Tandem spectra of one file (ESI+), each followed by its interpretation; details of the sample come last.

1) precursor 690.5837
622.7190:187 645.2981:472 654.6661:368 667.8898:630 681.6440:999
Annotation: Likely inorganic or metal-containing ion. (p = 0.65). Retention 0.4 min. Energy setting: 35.

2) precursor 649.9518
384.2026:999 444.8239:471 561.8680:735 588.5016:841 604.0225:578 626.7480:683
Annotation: Likely inorganic or metal-containing ion. (p = 0.65). Retention 0.3 min. Energy setting: 35.

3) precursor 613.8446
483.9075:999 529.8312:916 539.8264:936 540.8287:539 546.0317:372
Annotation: Likely inorganic or metal-containing ion. (p = 0.65) The spectrum may be mixed. Retention 0.3 min. Energy setting: 35.

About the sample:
Listed for the study as a whole: Petroselinum crispum, blank sample
Instrument: LTQ-FT (Thermo Fisher Scientific)
This injection: cultivar: Paramount; tissue: shoot; organism: Petroselinum crispum; treatment: cultivation shelf grown, 34S labeled
Project: LC-MS analysis of parsley
